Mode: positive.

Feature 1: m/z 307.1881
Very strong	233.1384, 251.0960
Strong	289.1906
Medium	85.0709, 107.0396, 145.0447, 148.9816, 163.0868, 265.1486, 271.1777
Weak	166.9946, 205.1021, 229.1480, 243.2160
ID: The ion is C18H27O4+. This scan alone may not settle the call. Some main peaks are unassigned, so the spectrum may be mixed. RT = 724 s

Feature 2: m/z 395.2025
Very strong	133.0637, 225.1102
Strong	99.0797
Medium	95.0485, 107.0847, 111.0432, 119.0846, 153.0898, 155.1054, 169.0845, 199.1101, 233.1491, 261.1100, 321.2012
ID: Formula candidates: C21H31O7+, score 0.59. Top candidate: [M+H]+ of C21H30O7. If C21H31O7+: main product ions: 261.1100 C15H17O4+, 225.1102 C12H17O4+, 199.1101 C14H15O+, 169.0845 C9H13O3+, 155.1054 C9H15O2+, 153.0898 C9H13O2+, 133.0637 C9H9O+, 119.0846 C9H11+, 111.0432 C6H7O2+, 107.0847 C8H11+, 99.0797 C6H11O+, 95.0485 C6H7O+. RT = 728 s

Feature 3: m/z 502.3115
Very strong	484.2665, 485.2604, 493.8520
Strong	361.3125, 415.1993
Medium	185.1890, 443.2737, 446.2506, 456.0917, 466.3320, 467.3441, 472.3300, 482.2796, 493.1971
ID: Ion formula probably C29H44NO6+. This scan alone may not settle the call. Some main peaks are unassigned, so the spectrum may be mixed. RT = 736 s

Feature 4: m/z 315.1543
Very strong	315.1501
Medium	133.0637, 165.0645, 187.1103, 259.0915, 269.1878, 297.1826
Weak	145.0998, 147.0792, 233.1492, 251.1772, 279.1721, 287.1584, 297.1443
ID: Losses from the precursor: H2O to 297.1443, C4H8 to 259.0915. Fragments with one fitting formula: 145.0998 C11H13+. RT = 741 s

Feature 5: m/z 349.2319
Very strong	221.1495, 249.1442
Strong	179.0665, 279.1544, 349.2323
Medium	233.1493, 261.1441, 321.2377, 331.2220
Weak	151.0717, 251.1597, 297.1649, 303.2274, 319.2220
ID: Formula candidates: C19H34NaO4+, score 0.36. RT = 741 s

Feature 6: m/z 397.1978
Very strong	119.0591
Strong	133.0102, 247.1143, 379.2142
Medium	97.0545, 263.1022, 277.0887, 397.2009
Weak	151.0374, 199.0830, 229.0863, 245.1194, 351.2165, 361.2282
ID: Ion formula probably C24H29O5+. This scan alone may not settle the call. Some main peaks are unassigned, so the spectrum may be mixed. RT = 743 s

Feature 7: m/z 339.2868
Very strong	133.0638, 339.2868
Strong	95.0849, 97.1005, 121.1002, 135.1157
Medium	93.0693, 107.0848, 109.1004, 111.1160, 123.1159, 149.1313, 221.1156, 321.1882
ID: Likely formula C21H40O4 ([M+H-H2O]+, ion C21H39O3+). Confidence 0.79. RT = 745 s.
Annotated peaks: m/z 93.0693 C7H9+ | m/z 95.0849 C7H11+ | m/z 97.1005 C7H13+ | m/z 107.0848 C8H11+ | m/z 109.1004 C8H13+ | m/z 111.1160 C8H15+ | m/z 121.1002 C9H13+ | m/z 123.1159 C9H15+ | m/z 133.0638 C9H9O+ | m/z 135.1157 C10H15+ | m/z 149.1313 C11H17+ | m/z 339.2868 C21H39O3+ (precursor)

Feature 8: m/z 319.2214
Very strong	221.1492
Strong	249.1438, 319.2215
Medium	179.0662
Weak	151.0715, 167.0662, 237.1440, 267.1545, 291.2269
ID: Likely formula C18H32O3 ([M+Na]+, ion C18H32NaO3+). This scan alone may not settle the call. Confidence 0.77. RT = 746 s.
Annotated peaks: m/z 179.0662 C8H12NaO3+ | m/z 221.1492 C12H22NaO2+ loss of C6H10O | m/z 249.1438 C13H22NaO3+ loss of C5H10 | m/z 291.2269 C17H32NaO2+ loss of CO | m/z 319.2215 C18H32NaO3+ (precursor)

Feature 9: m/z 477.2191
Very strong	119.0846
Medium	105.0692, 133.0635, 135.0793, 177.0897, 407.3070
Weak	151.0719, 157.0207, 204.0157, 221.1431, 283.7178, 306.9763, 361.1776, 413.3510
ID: Fragments with one fitting formula: 135.0793 C9H11O+, 119.0846 C9H11+, 105.0692 C8H9+. RT = 748 s

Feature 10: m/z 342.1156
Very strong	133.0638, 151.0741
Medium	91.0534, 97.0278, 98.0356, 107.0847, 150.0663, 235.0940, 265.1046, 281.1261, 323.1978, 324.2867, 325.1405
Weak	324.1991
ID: Formula candidates: C15H20NO8+, score 0.60. Top candidate: [M+NH4]+ of C15H16O8. If C15H20NO8+: peaks explained: 265.1046 C14H17O5+, 235.0940 C13H15O4+, 151.0741 C9H11O2+, 133.0638 C9H9O+, 107.0847 C8H11+, 97.0278 C5H5O2+, 91.0534 C7H7+. RT = 749 s

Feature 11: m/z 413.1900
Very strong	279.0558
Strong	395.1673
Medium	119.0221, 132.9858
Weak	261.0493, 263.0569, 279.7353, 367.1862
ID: Ion formula probably C22H30NaO6+. This scan alone may not settle the call. Some main peaks are unassigned, so the spectrum may be mixed. RT = 757 s

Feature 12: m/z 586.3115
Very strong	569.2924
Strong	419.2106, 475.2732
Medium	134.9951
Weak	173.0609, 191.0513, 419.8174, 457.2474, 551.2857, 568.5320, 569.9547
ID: The ion is C36H44NO6+. This scan alone may not settle the call. RT = 758 s

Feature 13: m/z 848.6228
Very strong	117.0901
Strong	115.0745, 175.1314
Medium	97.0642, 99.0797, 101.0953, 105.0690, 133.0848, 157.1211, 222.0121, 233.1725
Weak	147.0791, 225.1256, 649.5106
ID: [M+NH4]+ of C42H86O15, probably CC(O)COC(C)COC(C)COC(C)COC(C)COC(C)COC(C)COC(C)COC(C)COC(C)COC(C)COC(C)COC(C)COC(C)CO. Class: Organooxygen compounds. Confidence 0.77. RT = 759 s.
Annotated peaks: m/z 97.0642 C6H9O+ | m/z 99.0797 C6H11O+ | m/z 101.0953 C6H13O+ | m/z 105.0690 C8H9+ | m/z 115.0745 C6H11O2+ | m/z 117.0901 C6H13O2+ | m/z 133.0848 C6H13O3+ | m/z 147.0791 C10H11O+ | m/z 157.1211 C9H17O2+ | m/z 175.1314 C9H19O3+ | m/z 225.1256 C16H17O+ | m/z 233.1725 C12H25O4+
Structure candidates for C42H86O15 [M+NH4]+, most likely first: 77% CC(O)COC(C)COC(C)COC(C)COC(C)COC(C)COC(C)COC(C)COC(C)COC(C)COC(C)COC(C)COC(C)COC(C)CO | 23% not listed

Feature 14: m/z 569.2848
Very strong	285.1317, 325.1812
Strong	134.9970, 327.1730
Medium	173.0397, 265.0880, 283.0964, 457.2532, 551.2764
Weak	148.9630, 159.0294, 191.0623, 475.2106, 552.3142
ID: Ion formula probably C36H41O6+. This scan alone may not settle the call. RT = 762 s

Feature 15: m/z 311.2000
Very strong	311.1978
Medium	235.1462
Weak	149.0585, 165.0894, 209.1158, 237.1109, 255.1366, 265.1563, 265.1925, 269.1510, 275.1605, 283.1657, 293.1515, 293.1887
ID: Ion formula probably C21H27O2+. Confidence 0.77. RT = 762 s.
Annotated peaks: m/z 149.0585 C9H9O2+ | m/z 165.0894 C10H13O2+ | m/z 235.1462 C18H19+ loss of C3H8O2 | m/z 255.1366 C17H19O2+ loss of C4H8 | m/z 265.1563 C19H21O+ loss of C2H6O | m/z 265.1925 C20H25+ loss of CH2O2 | m/z 269.1510 C18H21O2+ loss of C3H6 | m/z 293.1887 C21H25O+ loss of H2O | m/z 311.1978 C21H27O2+ (precursor)
Structure candidates for C21H28O3 [M+H-H2O]+, most likely first: 18% Nomegestrol, CC(=O)C1(O)CCC2C3C=C(C)C4=CC(=O)CCC4C3CCC21C | 82% not listed

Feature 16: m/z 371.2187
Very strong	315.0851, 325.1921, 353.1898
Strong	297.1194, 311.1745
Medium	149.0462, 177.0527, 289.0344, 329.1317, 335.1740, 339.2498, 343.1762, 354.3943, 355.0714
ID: Ion formula probably C23H31O4+. This scan alone may not settle the call. Some main peaks are unassigned, so the spectrum may be mixed. RT = 763 s

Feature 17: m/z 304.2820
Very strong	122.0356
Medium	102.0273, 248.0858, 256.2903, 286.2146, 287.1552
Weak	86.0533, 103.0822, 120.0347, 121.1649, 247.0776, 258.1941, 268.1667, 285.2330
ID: The ion is C17H38NO3+. This scan alone may not settle the call. RT = 770 s

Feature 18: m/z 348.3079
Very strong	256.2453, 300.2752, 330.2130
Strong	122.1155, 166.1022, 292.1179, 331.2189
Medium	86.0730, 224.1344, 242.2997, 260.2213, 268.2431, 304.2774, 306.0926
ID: The ion is C19H42NO4+. This scan alone may not settle the call. RT = 772 s

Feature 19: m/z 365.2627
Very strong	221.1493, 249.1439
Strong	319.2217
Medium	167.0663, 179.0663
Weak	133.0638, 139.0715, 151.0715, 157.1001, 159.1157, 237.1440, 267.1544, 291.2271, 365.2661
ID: Losses from the precursor: C2H6O to 319.2217. Formula candidates: C20H36F3O2+, score 0.27; C20H38NaO4+, score 0.13. RT = 774 s

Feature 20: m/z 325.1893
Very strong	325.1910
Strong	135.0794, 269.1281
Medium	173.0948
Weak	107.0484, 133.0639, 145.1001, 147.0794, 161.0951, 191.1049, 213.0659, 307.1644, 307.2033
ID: Losses from the precursor: C4H8 to 269.1281. Fragments with one fitting formula: 135.0794 C9H11O+. Formula candidates: C19H30ClO2+, score 0.14. RT = 774 s

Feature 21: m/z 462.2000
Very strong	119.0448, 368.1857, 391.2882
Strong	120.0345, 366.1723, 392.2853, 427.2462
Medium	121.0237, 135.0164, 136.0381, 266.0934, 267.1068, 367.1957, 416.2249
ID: Ion formula probably C26H28N3O5+. This scan alone may not settle the call. RT = 776 s

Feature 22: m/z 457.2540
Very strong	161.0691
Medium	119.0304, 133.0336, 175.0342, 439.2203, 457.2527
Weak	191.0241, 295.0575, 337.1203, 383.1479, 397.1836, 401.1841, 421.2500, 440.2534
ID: Ion formula probably C27H37O6+. This scan alone may not settle the call. Some main peaks are unassigned, so the spectrum may be mixed. RT = 787 s

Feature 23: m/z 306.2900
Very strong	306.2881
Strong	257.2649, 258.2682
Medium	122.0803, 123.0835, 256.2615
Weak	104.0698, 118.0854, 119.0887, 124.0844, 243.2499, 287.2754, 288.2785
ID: No confident match or formula. RT = 792 s

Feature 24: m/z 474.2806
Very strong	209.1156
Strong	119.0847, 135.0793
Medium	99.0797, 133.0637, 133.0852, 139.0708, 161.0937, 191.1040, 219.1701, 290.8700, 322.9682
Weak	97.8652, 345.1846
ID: Ion formula probably C27H40NO6+. This scan alone may not settle the call. Confidence 0.71. RT = 798 s.
Annotated peaks: m/z 99.0797 C6H11O+ | m/z 119.0847 C9H11+ | m/z 133.0637 C9H9O+ | m/z 135.0793 C9H11O+ | m/z 209.1156 C12H17O3+

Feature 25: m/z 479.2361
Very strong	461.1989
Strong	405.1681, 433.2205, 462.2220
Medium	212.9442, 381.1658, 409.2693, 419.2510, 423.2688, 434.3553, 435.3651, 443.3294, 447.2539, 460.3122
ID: Ion formula probably C27H36NaO6+. RT = 799 s

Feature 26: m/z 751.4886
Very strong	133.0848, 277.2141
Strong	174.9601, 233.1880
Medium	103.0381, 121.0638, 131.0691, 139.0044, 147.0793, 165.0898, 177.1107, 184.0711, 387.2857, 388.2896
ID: Fragments with one fitting formula: 133.0848 C6H13O3+, 131.0691 C6H11O3+, 121.0638 C8H9O+, 103.0381 C4H7O3+. Often a marker: 133.0848 (polyethylene glycol unit); isomers are possible. Formula candidates: C37H71N2O13+, score 0.11. RT = 802 s

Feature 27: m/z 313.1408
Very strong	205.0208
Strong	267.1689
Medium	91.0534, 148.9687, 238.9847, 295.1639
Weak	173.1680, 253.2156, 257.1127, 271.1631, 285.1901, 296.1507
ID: The ion is C19H21O4+. This scan alone may not settle the call. Some main peaks are unassigned, so the spectrum may be mixed. RT = 806 s

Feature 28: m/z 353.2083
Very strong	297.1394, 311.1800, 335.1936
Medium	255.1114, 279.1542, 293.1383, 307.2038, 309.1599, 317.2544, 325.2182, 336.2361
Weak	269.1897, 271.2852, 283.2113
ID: Ion formula probably C23H29O3+. This scan alone may not settle the call. Some main peaks are unassigned, so the spectrum may be mixed. RT = 808 s

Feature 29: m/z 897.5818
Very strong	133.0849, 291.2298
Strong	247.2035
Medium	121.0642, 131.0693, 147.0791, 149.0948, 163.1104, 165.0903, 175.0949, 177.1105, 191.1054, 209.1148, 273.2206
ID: Fragments with one fitting formula: 165.0903 C10H13O2+, 163.1104 C11H15O+, 149.0948 C10H13O+, 133.0849 C6H13O3+, 131.0693 C6H11O3+, 121.0642 C8H9O+. Often a marker: 133.0849 (polyethylene glycol unit); isomers are possible. RT = 819 s

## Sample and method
Source: Homo sapiens
Acquired on: LTQ Orbitrap Velos
Preparation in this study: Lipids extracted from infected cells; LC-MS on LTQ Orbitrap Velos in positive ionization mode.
Run details: time: 60 h post-infection; strain: 2B4; material: cells; dose: MOI 5; method: lipidomics, positive ionization, LTQ Orbitrap Velos; treatment: icSARS-CoV infection
Project: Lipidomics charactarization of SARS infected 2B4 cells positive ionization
